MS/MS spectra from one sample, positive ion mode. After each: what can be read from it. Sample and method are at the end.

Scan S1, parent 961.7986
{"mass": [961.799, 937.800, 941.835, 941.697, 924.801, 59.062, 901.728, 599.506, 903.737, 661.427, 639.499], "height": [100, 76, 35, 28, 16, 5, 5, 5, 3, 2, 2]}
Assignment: The ion is C61H105N2O6+. Another ion of the same compound would help confirm this. Retention 606 s.

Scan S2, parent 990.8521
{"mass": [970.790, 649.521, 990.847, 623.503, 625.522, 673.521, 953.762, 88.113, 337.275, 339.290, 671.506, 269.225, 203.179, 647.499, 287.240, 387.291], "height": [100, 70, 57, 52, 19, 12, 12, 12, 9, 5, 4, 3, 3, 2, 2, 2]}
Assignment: Ion formula probably C64H112NO6+. Estimated probability 0.61. Retention 607 s.
Peak formulas, by exact mass: 337.275 = C21H37O3+; 339.290 = C21H39O3+; 623.503 = C41H67O4+; 625.522 = C41H69O4+; 649.521 = C43H69O4+; 990.847 = precursor

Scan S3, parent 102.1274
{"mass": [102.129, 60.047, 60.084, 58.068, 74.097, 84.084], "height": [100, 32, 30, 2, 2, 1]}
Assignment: Ion formula probably C6H16N+. Retention 597 s.

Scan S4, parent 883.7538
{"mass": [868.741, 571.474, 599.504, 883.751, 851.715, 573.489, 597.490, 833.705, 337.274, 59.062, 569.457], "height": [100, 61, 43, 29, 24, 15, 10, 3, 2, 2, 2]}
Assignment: The ion is C55H99N2O6+. Another ion of the same compound would help confirm this. Retention 591 s.

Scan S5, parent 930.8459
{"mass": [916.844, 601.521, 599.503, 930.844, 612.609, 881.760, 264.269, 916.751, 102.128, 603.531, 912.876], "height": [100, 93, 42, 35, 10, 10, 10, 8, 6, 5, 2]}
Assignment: Ion formula probably C59H112NO6+. Retention 615 s.

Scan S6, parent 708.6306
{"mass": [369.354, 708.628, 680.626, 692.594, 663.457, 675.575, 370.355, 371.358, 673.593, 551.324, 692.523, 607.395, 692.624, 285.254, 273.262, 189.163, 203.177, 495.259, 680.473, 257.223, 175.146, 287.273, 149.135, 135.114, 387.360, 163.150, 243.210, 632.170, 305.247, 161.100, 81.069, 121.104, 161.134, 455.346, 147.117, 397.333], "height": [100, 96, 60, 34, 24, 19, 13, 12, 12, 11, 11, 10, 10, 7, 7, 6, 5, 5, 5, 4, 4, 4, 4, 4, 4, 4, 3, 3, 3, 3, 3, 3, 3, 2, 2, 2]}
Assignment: Ion formula probably C47H82NO3+. Retention 592 s.

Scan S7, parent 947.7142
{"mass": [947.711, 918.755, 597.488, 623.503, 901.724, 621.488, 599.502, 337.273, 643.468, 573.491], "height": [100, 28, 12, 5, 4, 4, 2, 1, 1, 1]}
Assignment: Ion formula probably C61H96NaO6+. A better scan would help confirm this. Retention 591 s.

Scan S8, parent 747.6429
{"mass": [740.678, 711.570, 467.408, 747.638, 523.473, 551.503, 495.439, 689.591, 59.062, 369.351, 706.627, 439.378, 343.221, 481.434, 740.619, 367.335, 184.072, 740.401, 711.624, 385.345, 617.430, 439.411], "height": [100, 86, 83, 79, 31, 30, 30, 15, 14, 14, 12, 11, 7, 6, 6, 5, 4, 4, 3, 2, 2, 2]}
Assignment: The ion is C49H83N2O3+. Another ion of the same compound would help confirm this. Retention 590 s.

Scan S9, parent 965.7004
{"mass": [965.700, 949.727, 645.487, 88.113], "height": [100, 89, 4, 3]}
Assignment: The ion is C61H98KO6+. Another ion of the same compound would help confirm this. Retention 602 s.

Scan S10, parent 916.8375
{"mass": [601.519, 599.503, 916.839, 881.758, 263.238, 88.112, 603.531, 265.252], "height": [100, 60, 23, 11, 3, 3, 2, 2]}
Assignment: Ion formula probably C58H110NO6+. Retention 615 s.
Peak formulas, by exact mass: 601.519 = C39H69O4+; 916.839 = precursor

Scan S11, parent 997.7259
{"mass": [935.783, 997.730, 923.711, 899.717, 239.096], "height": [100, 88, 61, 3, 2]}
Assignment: Ion formula probably C65H98NaO6+. Another ion of the same compound would help confirm this. Retention 594 s.

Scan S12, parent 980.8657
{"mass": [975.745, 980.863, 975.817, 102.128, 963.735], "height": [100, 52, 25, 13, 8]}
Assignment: Ion formula probably C63H114NO6+. A better scan would help confirm this. Some main peaks are unassigned, so the spectrum may be mixed. Retention 609 s.

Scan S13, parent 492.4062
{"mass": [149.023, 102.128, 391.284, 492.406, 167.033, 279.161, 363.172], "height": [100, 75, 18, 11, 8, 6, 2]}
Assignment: Ion formula probably C30H54NO4+. This spectrum alone may not be enough to confirm it. Estimated probability 0.63. Retention 594 s.
Peak formulas, by exact mass: 149.023 = C8H5O3+; 167.033 = C8H7O4+; 279.161 = C16H23O4+; 391.284 = C24H39O4+; 492.406 = precursor

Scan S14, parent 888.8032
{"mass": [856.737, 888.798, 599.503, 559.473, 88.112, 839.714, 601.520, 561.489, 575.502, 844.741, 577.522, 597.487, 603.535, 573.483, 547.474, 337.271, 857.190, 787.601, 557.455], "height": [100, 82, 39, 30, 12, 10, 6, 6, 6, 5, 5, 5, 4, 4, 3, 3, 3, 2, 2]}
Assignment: Ion formula probably C56H106NO6+. Retention 598 s.

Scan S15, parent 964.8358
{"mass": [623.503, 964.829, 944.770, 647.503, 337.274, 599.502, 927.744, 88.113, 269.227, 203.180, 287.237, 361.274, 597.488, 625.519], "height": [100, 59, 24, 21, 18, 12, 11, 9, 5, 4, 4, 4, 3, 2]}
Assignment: C62H110NO6+; most likely C62H106O6 as [M+NH4]+. No structure assigned. Class: Glycerolipids. Estimated probability 0.82. Retention 598 s.
Peak formulas, by exact mass: 203.180 = C15H23+; 269.227 = C20H29+; 337.274 = C21H37O3+; 599.502 = C39H67O4+; 623.503 = C41H67O4+; 964.829 = precursor

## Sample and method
Organism: Mus musculus
Study design: Mouse dams were fed control, Mediterranean or Western high-fat diets, with or without bisphenol A, before and during pregnancy and lactation. Offspring were weaned onto control diet and their plasma was profiled by untargeted LC-MS at 10 months. The study asks whether prenatal diet affects metabolic programming.
Treatment: maternal Mediterranean high-fat diet, no BPA
Material: plasma
Time: 10 months
Study: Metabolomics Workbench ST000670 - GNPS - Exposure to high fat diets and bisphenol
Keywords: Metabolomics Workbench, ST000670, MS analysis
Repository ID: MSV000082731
